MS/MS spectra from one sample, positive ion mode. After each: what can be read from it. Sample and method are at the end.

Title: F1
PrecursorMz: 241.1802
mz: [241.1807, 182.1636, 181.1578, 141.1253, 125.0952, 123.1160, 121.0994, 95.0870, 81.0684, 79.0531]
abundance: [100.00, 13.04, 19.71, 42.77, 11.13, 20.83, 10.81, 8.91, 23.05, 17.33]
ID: Best ion formula, uncertain: C14H25O3+. Eluted at 3.6 min.

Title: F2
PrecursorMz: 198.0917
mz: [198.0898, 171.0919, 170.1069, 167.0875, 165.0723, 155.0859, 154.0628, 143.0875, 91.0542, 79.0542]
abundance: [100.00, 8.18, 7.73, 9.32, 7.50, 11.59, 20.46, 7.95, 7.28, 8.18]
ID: Best ion formula, uncertain: C13H12NO+. This scan alone may not settle the call. Eluted at 3.7 min.

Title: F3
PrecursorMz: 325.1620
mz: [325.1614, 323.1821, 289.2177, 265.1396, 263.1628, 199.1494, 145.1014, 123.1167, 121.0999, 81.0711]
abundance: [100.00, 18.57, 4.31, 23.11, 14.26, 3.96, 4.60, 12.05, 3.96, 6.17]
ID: Best ion formula, uncertain: C15H26NaO6+. Eluted at 3.6 min.

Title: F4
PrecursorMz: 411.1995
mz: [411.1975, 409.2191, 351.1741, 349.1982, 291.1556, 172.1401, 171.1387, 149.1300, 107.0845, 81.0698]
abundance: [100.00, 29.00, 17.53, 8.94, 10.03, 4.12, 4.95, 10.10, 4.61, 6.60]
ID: Best ion formula, uncertain: C19H32NaO8+. Eluted at 3.7 min.

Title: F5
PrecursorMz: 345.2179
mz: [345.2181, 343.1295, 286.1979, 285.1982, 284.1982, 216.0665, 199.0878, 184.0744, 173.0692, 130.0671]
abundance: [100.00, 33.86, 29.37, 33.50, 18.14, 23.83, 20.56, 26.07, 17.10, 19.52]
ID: Unknown. Eluted at 3.7 min.

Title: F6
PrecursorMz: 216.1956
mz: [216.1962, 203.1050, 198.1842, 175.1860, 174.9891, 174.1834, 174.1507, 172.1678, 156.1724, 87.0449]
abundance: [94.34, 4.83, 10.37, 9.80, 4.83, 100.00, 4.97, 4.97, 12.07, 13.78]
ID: Ion formula C12H26NO2+; adduct and structure open. This scan alone may not settle the call. Eluted at 3.4 min.

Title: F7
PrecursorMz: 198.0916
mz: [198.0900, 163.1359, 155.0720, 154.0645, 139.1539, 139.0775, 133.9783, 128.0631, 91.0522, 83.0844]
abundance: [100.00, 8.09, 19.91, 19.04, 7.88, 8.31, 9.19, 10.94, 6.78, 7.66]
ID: Best ion formula, uncertain: C13H12NO+. Eluted at 3.7 min.

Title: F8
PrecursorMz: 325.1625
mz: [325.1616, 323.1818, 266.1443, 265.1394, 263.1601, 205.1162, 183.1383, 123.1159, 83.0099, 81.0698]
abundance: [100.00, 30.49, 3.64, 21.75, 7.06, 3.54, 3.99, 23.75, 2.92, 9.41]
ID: Ion C15H26NaO6+, likely [M+Na]+ of C15H26O6; structure open. Estimated probability 0.97. Eluted at 3.6 min.
Peaks:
- 81.0698: C6H9+
- 83.0099: C2H4NaO2+
- 123.1159: C9H15+
- 183.1383: C11H19O2+
- 263.1601: C14H24NaO3+ loss of CH2O3
- 265.1394: C13H22NaO4+ loss of C2H4O2
- 325.1616: precursor
Candidates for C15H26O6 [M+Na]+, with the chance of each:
- 2,2-bis(acetyloxymethyl)heptyl acetate, CCCCCC(COC(C)=O)(COC(C)=O)COC(C)=O, p=8%
- (3,6-diacetyloxy-2,4-dimethylheptyl) acetate, CC(=O)OCC(C)C(OC(C)=O)C(C)CC(C)OC(C)=O, p=8%
- none of these, p=84%

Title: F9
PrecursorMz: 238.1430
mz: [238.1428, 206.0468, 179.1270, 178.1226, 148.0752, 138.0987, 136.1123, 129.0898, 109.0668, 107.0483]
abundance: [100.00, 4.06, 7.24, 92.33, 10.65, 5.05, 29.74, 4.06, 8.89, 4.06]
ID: Ion C13H20NO3+, likely [M+H]+ of C13H19NO3; structure open. Estimated probability 0.86. Eluted at 3.4 min.
Peaks:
- 107.0483: C7H7O+
- 129.0898: C7H13O2+
- 136.1123: C9H14N+
- 148.0752: C9H10NO+ loss of C4H10O2
- 178.1226: C11H16NO+ loss of C2H4O2
- 238.1428: precursor

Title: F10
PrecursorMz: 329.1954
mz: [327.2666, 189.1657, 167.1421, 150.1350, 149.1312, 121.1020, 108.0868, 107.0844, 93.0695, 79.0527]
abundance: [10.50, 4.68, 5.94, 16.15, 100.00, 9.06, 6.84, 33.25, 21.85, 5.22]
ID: Ion C17H29O6+, likely [M+H]+ of C17H28O6; structure open. This scan alone may not settle the call. Estimated probability 0.88. Eluted at 3.7 min.
Peaks:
- 93.0695: C7H9+
- 107.0844: C8H11+
- 149.1312: C11H17+
- 167.1421: C11H19O+

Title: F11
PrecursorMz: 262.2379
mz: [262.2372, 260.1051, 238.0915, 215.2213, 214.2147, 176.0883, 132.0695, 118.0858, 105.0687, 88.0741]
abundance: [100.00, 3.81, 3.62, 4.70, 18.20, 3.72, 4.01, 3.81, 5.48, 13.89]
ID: Best ion formula, uncertain: C14H32NO3+. This scan alone may not settle the call. Eluted at 3.4 min.

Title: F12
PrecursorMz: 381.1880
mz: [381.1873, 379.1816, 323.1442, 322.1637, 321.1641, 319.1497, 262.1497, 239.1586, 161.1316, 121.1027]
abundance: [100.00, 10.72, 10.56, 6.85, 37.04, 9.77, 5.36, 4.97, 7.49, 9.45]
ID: Best ion formula, uncertain: C18H30NaO7+. This scan alone may not settle the call. Eluted at 3.3 min.

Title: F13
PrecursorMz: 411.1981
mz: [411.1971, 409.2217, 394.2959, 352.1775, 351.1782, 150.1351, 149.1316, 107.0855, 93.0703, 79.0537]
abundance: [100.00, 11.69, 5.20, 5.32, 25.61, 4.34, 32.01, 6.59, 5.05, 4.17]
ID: Ion C19H32NaO8+, likely [M+Na]+ of C19H32O8; structure open. This scan alone may not settle the call. Estimated probability 0.84. Eluted at 3.7 min.
Peaks:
- 79.0537: C6H7+
- 93.0703: C7H9+
- 107.0855: C8H11+
- 149.1316: C11H17+
- 351.1782: C17H28NaO6+ loss of C2H4O2
- 411.1971: precursor

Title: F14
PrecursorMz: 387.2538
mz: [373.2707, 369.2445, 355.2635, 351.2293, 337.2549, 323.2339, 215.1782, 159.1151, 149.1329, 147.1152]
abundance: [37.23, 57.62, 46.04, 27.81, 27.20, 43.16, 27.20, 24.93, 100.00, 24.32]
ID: [M+H]+ of C24H34O4; best candidate, uncertain: Bufalin, CC12CCC(O)CC1CCC1C2CCC2(C)C(c3ccc(=O)oc3)CCC12O. Eluted at 3.7 min.

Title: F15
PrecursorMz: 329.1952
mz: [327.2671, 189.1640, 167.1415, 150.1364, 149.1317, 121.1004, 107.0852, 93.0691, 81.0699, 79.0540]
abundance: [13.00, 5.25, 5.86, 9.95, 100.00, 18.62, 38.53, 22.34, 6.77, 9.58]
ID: Ion C17H29O6+, likely [M+H]+ of C17H28O6; structure open. Estimated probability 0.87. Eluted at 3.7 min.
Peaks:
- 79.0540: C6H7+
- 81.0699: C6H9+
- 93.0691: C7H9+
- 107.0852: C8H11+
- 121.1004: C9H13+
- 149.1317: C11H17+
- 189.1640: C14H21+

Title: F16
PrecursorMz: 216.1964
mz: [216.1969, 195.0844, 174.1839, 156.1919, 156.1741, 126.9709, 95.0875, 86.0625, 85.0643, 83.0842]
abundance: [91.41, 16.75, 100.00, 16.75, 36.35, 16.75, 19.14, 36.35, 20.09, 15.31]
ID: Losses from the precursor: C2H4O2 to 156.1741. Fragments with one fitting formula: 156.1741 C10H22N+. Eluted at 3.4 min.

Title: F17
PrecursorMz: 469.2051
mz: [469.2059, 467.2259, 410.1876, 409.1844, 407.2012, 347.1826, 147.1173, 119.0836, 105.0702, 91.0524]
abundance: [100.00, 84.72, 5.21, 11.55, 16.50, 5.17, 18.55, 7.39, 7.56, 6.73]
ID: Losses from the precursor: C2H4O2 to 409.1844. Fragments with one fitting formula: 147.1173 C11H15+, 105.0702 C8H9+. Eluted at 3.4 min.

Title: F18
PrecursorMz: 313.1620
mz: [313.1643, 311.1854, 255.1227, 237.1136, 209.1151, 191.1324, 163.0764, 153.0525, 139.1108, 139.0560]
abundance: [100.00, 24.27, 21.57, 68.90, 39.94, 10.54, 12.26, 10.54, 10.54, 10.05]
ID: Unassigned. Eluted at 3.6 min.

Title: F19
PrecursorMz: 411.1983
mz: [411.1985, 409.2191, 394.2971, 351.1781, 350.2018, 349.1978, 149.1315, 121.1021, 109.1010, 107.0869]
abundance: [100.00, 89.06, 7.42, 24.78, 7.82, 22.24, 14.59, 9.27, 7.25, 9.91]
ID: Ion C19H32NaO8+, likely [M+Na]+ of C19H32O8; structure open. Eluted at 3.7 min.

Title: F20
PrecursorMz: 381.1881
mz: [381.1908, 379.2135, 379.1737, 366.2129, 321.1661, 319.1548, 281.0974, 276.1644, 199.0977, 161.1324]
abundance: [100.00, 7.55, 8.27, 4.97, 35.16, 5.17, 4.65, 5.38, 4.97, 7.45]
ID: Losses from the precursor: C2H4O2 to 321.1661. Fragments with one fitting formula: 161.1324 C12H17+. Eluted at 3.3 min.

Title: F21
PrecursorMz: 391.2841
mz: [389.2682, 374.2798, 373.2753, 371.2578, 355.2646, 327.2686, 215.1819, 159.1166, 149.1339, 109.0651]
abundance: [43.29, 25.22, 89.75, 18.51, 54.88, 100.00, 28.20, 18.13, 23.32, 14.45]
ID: Ion formula C24H39O4+; adduct and structure open. This scan alone may not settle the call. Eluted at 3.7 min.

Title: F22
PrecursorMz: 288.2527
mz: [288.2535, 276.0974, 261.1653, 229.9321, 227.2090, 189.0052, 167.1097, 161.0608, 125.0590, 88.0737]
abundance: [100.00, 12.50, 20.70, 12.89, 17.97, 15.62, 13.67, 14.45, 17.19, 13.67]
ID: Ion formula C16H34NO3+; adduct and structure open. This scan alone may not settle the call. Much of the strong signal is not assigned to this ion. Eluted at 3.6 min.

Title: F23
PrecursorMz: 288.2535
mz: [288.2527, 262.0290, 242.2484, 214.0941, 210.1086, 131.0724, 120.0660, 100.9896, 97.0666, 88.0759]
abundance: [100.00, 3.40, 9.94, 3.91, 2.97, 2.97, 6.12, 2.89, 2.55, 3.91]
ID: Ion C16H34NO3+, likely [M+H]+ of C16H33NO3; structure open. Eluted at 3.6 min.

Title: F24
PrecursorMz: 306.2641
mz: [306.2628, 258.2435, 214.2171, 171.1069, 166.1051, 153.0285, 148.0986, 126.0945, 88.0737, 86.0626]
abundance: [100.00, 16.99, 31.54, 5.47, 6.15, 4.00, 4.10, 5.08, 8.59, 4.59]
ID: Best ion formula, uncertain: C16H36NO4+. Eluted at 3.4 min.

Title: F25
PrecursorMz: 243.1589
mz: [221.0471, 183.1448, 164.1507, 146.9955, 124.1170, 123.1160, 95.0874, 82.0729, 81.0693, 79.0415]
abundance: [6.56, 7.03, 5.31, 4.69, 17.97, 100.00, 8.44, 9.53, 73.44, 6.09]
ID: Ion C13H23O4+, likely [M+H]+ of C13H22O4; structure open. This scan alone may not settle the call. Estimated probability 0.88. Eluted at 3.6 min.
Peaks:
- 81.0693: C6H9+
- 123.1160: C9H15+

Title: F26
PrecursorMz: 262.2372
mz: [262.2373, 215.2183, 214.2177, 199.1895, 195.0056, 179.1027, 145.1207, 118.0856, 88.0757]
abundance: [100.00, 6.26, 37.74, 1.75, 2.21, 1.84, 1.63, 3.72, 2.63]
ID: Best ion formula, uncertain: C14H32NO3+. This scan alone may not settle the call. Eluted at 3.4 min.

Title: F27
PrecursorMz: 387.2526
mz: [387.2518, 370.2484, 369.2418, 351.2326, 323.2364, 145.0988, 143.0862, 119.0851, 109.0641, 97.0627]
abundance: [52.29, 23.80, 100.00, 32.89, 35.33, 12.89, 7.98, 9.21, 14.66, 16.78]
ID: Ion formula C24H35O4+; adduct and structure open. This scan alone may not settle the call. Estimated probability 0.91. Eluted at 3.6 min.
Peaks:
- 109.0641: C7H9O+
- 119.0851: C9H11+
- 143.0862: C11H11+
- 323.2364: C23H31O+ loss of CH2O2 + H2O
- 351.2326: C24H31O2+ loss of 2 H2O
- 369.2418: C24H33O3+ loss of H2O
- 370.2484: C24H34O3+•
- 387.2518: precursor

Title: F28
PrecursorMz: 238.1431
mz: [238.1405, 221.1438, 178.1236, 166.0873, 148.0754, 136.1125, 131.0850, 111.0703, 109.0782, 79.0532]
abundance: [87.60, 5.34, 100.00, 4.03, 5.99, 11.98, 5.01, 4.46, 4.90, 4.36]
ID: Fragments with one fitting formula: 136.1125 C9H14N+, 131.0850 C10H11+. Eluted at 3.4 min.

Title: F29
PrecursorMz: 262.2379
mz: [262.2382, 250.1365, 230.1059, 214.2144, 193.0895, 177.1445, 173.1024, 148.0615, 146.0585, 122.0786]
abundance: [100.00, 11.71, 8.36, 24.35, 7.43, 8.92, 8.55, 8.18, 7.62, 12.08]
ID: Best ion formula, uncertain: C14H32NO3+. This scan alone may not settle the call. Eluted at 3.4 min.

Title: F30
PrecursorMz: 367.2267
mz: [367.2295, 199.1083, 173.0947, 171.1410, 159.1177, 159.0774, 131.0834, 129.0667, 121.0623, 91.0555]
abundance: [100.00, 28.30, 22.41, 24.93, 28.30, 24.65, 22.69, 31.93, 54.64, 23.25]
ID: Unassigned. Eluted at 3.5 min.

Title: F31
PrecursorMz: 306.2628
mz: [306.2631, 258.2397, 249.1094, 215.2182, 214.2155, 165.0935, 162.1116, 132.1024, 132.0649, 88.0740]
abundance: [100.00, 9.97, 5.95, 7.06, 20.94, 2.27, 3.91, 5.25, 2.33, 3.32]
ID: Best ion formula, uncertain: C16H36NO4+. This scan alone may not settle the call. Eluted at 3.4 min.

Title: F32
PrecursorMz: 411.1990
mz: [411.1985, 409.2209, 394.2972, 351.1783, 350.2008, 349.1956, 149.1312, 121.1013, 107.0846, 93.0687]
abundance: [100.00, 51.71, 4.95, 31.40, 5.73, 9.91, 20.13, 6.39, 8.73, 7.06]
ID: Ion formula C19H32NaO8+; adduct and structure open. This scan alone may not settle the call. Estimated probability 0.90. Eluted at 3.7 min.
Peaks:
- 93.0687: C7H9+
- 107.0846: C8H11+
- 121.1013: C9H13+
- 149.1312: C11H17+
- 411.1985: precursor

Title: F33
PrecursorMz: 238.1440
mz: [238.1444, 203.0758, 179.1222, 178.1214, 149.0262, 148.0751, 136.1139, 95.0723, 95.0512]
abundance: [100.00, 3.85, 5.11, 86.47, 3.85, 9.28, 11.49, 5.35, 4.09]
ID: Ion C13H20NO3+, likely [M+H]+ of C13H19NO3; structure open. This scan alone may not settle the call. Estimated probability 0.79. Eluted at 3.4 min.
Peaks:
- 148.0751: C9H10NO+ loss of C4H10O2
- 178.1214: C11H16NO+ loss of C2H4O2
- 238.1444: precursor

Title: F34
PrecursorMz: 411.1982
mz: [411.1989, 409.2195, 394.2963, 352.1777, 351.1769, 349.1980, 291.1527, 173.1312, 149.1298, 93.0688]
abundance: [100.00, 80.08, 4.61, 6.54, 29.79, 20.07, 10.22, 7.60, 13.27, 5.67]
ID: Ion C19H32NaO8+, likely [M+Na]+ of C19H32O8; structure open. Eluted at 3.7 min.

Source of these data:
Source: Homo sapiens
MS platform: maXis
Method: maXis QTOF LC-MS
Treatment: diet with fewer than 10 types of plants
Dataset: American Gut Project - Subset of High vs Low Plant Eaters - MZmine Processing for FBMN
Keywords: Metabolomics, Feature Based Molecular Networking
